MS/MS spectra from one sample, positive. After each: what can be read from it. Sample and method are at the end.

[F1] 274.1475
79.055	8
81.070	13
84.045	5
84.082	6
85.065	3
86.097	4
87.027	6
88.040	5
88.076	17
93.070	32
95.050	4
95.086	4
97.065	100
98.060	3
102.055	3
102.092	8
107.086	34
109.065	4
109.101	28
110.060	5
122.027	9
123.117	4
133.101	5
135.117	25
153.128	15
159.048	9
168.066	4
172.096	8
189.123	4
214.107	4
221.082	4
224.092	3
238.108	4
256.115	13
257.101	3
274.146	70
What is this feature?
Formula candidates: C13H24NO3S+ (score 0.85, explains 91%). If right, neutral C13H23NO3S, [M+H]+. Under C13H24NO3S+: fragment formulas: 109.101 C8H13+, 107.086 C8H11+, 97.065 C6H9O+, 93.070 C7H9+. RT 56 s.

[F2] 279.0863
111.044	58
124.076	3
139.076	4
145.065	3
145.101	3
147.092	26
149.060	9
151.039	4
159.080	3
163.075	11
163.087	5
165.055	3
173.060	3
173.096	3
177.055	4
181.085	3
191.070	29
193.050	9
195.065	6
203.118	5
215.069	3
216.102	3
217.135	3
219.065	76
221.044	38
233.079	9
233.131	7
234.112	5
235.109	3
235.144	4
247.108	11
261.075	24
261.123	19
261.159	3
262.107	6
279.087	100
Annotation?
Mass differences fit C2H4O2 to 219.065. Best ion formula, uncertain: C14H15O6+. RT 186 s.

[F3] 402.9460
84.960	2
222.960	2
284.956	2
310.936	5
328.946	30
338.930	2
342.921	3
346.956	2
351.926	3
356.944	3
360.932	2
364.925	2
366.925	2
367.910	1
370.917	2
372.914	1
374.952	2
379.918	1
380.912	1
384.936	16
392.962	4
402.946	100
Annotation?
Reads as inorganic or metal-containing ion. RT 33 s.

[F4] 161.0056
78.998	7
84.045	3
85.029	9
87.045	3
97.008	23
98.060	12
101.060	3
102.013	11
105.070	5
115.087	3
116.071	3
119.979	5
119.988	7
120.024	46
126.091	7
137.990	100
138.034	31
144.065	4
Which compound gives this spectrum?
Not annotated. RT 36 s.

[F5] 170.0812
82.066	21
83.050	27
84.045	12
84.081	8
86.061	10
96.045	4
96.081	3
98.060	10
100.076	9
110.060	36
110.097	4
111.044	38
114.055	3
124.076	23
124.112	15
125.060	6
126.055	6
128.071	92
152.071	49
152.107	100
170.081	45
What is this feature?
Mass differences fit H2O to 152.071, C2H2O to 128.071, CH2O2 to 124.076, C2H4O2 to 110.060. Fragments: 152.071 C8H10NO2+, 128.071 C6H10NO2+. Composition C8H12NO3+; not identified further. Possibly formed in the source. RT 56 s.

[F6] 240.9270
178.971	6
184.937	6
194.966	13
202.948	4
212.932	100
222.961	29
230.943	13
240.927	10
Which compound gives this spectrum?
Reads as inorganic or metal-containing ion. RT 48 s.

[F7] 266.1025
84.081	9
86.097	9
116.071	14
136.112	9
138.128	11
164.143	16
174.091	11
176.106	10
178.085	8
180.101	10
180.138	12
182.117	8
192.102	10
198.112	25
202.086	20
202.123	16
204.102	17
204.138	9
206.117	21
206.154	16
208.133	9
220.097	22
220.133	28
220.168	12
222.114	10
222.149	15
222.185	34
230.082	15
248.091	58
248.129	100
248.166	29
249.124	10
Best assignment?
Mass differences fit 2 H2O to 230.082, CH2O2 to 220.097, CH2O2 + H2O to 202.086, C2H2O3 to 192.102. Fragment formulas: 230.082 C13H12NO3+, 220.097 C12H14NO3+, 204.102 C12H14NO2+, 202.086 C12H12NO2+. C13H16NO5+; most likely C13H15NO5 as [M+H]+. No structure assigned. RT 38 s.

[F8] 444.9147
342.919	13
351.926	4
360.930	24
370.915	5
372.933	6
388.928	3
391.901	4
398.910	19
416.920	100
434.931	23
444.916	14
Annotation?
Reads as inorganic or metal-containing ion. RT 33 s.

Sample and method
Source given for the study: environmental samples
Instrument: Q Exactive
Preparation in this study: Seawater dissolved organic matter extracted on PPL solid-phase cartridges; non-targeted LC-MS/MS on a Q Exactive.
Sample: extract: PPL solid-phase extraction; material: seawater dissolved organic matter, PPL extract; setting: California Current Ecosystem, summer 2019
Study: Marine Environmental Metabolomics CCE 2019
